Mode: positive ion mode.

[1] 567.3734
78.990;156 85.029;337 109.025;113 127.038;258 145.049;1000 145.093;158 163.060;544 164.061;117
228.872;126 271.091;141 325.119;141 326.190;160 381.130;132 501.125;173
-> Tentative composition C28H55O11+. Observed at 6.0 min.
Ranked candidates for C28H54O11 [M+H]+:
- CCCCCCCCCCCCCCCCOC1OC(CO)C(OC2OC(CO)C(O)C(O)C2O)C(O)C1O, p=30%
- CCCCCCCCCCCCCCCCOC1OC(CO)C(O)C(O)C1OC1OC(CO)C(O)C(O)C1O, p=3%
- other, p=67%
Peaks:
- m/z 85.029 C4H5O2+
- m/z 127.038 C6H7O3+
- m/z 145.049 C6H9O4+
- m/z 163.060 C6H11O5+

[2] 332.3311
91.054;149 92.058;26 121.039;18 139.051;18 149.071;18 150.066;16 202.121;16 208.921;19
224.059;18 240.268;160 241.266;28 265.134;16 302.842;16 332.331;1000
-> Tentatively Benzyl-dimethyl-tetradecylammonium, CCCCCCCCCCCCCC[N+](C)(C)Cc1ccccc1 or a related isomer (C23H42N, [M]+). Class: Benzene and substituted derivatives. Observed at 6.7 min.
Ranked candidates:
- Benzyl-dimethyl-tetradecylammonium, CCCCCCCCCCCCCC[N+](C)(C)Cc1ccccc1 as [M]+, p=56%
- Piptamine(antibiotic), CCCCCCCCCCCCCCCN(C)Cc1ccccc1 as [M+H]+, p=8%
- N-benzylhexadecan-1-amine, CCCCCCCCCCCCCCCCNCc1ccccc1 as [M+H]+, p=6%
- other, p=30%
Peaks:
- m/z 91.054 C7H7+
- m/z 240.268 C16H34N+
- m/z 332.331 C23H42N+ (precursor)

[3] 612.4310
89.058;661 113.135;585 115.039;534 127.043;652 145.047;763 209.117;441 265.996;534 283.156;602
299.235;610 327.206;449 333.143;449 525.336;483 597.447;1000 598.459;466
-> Fragments with one fitting formula: 115.039 C5H7O3+, 89.058 C4H9O2+. Commonly read as 89.058 (polyethylene glycol unit), though other structures fit. Observed at 6.8 min.

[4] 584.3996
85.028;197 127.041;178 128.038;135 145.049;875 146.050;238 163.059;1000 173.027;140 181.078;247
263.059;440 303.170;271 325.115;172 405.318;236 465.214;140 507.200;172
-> Tentative composition C28H58NO11+. Observed at 6.3 min.
Peaks:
- m/z 85.028 C4H5O2+
- m/z 145.049 C6H9O4+
- m/z 163.059 C6H11O5+
- m/z 263.059 C6H15O11+
- m/z 405.318 C22H45O6+

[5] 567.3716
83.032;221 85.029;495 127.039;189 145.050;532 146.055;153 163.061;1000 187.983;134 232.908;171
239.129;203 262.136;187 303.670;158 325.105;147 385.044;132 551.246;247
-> Likely formula C28H54O11 ([M+H]+, ion C28H55O11+). A better scan would help confirm this. Observed at 6.1 min.
Ranked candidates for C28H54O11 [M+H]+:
- CCCCCCCCCCCCCCCCOC1OC(CO)C(OC2OC(CO)C(O)C(O)C2O)C(O)C1O, p=10%
- CCCCCCCCCCCCCCCCOC1OC(CO)C(O)C(O)C1OC1OC(CO)C(O)C(O)C1O, p=8%
- other, p=82%
Peaks:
- m/z 85.029 C4H5O2+
- m/z 127.039 C6H7O3+
- m/z 145.050 C6H9O4+
- m/z 163.061 C6H11O5+
- m/z 239.129 C13H19O4+

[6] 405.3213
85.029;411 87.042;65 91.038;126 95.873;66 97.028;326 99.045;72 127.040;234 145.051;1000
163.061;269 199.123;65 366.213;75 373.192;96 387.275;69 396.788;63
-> Tentatively 2-hexadecoxy-6-(hydroxymethyl)oxane-3,4,5-triol, CCCCCCCCCCCCCCCCOC1OC(CO)C(O)C(O)C1O or a related isomer (C22H44O6, [M+H]+). Class: Fatty Acyls. Observed at 6.8 min.
Ranked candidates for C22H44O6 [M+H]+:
- 2-hexadecoxy-6-(hydroxymethyl)oxane-3,4,5-triol, CCCCCCCCCCCCCCCCOC1OC(CO)C(O)C(O)C1O, p=49%
- other, p=51%
Peaks:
- m/z 85.029 C4H5O2+
- m/z 91.038 C3H7O3+
- m/z 97.028 C5H5O2+
- m/z 99.045 C5H7O2+
- m/z 127.040 C6H7O3+
- m/z 145.051 C6H9O4+
- m/z 163.061 C6H11O5+

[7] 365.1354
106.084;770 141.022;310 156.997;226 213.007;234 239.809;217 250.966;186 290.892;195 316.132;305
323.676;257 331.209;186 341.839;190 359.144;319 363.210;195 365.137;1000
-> Tentative composition C20H22NaO5+. This ion alone may not settle the call. Some main peaks are unassigned, so the spectrum may be mixed. Observed at 6.4 min.

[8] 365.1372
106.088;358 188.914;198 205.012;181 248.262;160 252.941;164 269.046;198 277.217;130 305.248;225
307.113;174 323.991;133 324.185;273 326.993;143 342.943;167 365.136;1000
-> Tentative composition C20H22NaO5+. This ion alone may not settle the call. Some main peaks are unassigned, so the spectrum may be mixed. Observed at 6.4 min.

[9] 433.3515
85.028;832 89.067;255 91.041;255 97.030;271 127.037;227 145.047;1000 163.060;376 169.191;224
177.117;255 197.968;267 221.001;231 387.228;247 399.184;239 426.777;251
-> Tentative composition C24H49O6+. Some main peaks are unassigned, so the spectrum may be mixed. Observed at 6.8 min.

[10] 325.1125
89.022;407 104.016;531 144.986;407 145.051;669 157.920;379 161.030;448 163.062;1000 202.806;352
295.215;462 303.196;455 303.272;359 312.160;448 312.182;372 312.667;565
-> Tentative composition C12H21O10+. Some main peaks are unassigned, so the spectrum may be mixed. Observed at 6.1 min.

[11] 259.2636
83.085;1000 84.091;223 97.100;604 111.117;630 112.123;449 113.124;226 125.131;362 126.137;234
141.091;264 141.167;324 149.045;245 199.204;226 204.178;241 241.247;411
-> Tentative composition C16H35O2+. Some main peaks are unassigned, so the spectrum may be mixed. Observed at 6.2 min.

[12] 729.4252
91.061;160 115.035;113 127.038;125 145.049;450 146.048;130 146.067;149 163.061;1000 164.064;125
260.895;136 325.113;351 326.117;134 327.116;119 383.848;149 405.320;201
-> Precursor loses C12H20O10 to 405.320. Observed at 5.9 min.

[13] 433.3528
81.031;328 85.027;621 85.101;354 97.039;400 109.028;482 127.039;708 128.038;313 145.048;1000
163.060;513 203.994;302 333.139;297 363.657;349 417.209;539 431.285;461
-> Tentative composition C24H49O6+. Some main peaks are unassigned, so the spectrum may be mixed. Observed at 6.6 min.

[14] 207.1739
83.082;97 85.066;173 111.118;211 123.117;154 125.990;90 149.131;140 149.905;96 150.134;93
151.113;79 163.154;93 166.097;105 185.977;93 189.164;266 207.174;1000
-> Ion formula C14H23O+; adduct and structure open. Observed at 6.4 min.

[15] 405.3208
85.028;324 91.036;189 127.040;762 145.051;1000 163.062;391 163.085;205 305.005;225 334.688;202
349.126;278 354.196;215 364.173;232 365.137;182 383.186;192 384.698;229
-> Tentative composition C22H45O6+. Some main peaks are unassigned, so the spectrum may be mixed. Observed at 6.1 min.

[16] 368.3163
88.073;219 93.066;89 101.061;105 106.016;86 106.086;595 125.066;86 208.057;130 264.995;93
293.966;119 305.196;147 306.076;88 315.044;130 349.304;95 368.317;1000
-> A weak lead: FA 18:2 amide of diethanolamine, C22H41NO3, [M+H]+. Observed at 6.6 min.

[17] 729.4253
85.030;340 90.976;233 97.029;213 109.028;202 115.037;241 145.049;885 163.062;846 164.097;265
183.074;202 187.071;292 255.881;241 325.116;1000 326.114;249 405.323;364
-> Tentative composition C34H65O16+. Some main peaks are unassigned, so the spectrum may be mixed. Observed at 5.9 min.

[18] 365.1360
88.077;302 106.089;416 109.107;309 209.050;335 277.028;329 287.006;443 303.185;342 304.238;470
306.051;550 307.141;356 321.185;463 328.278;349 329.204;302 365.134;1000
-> Ion formula C20H22NaO5+; adduct and structure open. This ion alone may not settle the call. Some main peaks are unassigned, so the spectrum may be mixed. Observed at 6.3 min.

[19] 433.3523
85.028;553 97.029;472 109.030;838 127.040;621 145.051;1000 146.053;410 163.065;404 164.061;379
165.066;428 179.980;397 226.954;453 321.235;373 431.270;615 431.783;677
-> Tentative composition C24H49O6+. A better scan would help confirm this. Some main peaks are unassigned, so the spectrum may be mixed. Observed at 6.7 min.

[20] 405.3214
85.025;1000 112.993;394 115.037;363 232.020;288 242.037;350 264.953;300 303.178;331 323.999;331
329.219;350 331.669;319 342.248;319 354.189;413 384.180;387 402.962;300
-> Tentative composition C22H45O6+. A better scan would help confirm this. Some main peaks are unassigned, so the spectrum may be mixed. Observed at 6.1 min.

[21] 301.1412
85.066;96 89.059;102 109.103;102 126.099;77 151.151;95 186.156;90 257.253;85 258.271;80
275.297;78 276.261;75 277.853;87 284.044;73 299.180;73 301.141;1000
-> Ion formula C16H22NaO4+; adduct and structure open. This ion alone may not settle the call. Observed at 6.5 min.

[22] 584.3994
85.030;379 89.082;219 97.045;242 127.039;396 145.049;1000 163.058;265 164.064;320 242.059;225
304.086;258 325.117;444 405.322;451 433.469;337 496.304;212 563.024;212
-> Tentative composition C28H58NO11+. Some main peaks are unassigned, so the spectrum may be mixed. Observed at 6.1 min.

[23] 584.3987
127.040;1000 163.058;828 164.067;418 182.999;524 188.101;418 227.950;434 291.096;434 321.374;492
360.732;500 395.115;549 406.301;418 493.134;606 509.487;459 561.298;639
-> Tentative composition C28H58NO11+. This ion alone may not settle the call. Some main peaks are unassigned, so the spectrum may be mixed. Observed at 6.1 min.

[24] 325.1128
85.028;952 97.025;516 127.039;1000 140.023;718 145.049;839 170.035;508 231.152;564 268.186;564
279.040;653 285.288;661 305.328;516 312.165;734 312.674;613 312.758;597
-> Tentative composition C12H21O10+. Some main peaks are unassigned, so the spectrum may be mixed. Observed at 6.1 min.

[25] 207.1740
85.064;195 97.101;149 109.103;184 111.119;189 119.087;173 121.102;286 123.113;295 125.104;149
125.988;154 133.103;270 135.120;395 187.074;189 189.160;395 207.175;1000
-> Ion formula C14H23O+; adduct and structure open. Some main peaks are unassigned, so the spectrum may be mixed. Observed at 6.5 min.

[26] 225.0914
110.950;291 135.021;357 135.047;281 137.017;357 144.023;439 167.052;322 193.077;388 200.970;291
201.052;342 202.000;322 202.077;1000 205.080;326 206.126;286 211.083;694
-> Unassigned. Observed at 6.3 min.

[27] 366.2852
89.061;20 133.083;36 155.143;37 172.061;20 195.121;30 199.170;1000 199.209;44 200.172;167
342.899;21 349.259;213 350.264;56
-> Tentatively 2-[2-[2-(2-hydroxyethoxy)ethoxy]ethoxy]ethyl decanoate, CCCCCCCCCC(=O)OCCOCCOCCOCCO or a related isomer (C18H36O6, [M+NH4]+). Class: Fatty Acyls. Observed at 5.8 min.
Ranked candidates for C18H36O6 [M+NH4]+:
- 2-[2-[2-(2-hydroxyethoxy)ethoxy]ethoxy]ethyl decanoate, CCCCCCCCCC(=O)OCCOCCOCCOCCO, p=43%
- other, p=57%
Peaks:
- m/z 199.170 C12H23O2+
- m/z 349.259 C18H37O6+

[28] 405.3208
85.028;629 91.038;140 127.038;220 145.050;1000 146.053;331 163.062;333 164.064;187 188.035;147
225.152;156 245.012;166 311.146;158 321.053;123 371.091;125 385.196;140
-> Likely formula C22H44O6 ([M+H]+, ion C22H45O6+). Some main peaks are unassigned, so the spectrum may be mixed. Observed at 6.0 min.

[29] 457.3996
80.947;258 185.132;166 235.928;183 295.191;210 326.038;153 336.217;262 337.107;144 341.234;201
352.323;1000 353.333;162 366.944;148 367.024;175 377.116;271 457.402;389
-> Ranked ion formulas (unconfirmed): C26H53N2O4+ 0.16. Observed at 6.1 min.

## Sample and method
Study organism: Homo sapiens
Mass spectrometer: maXis
Study design: Personal beauty products brought in by volunteers were analysed by LC-MS/MS to catalogue ingredients that later appear on skin. The products were sampled before the study (T0) and when volunteers returned to their normal routine (weeks 7-9). Each run is one product from one volunteer.
Material: personal beauty product
Method: UPLC-Q-TOF maXis positive mode
Data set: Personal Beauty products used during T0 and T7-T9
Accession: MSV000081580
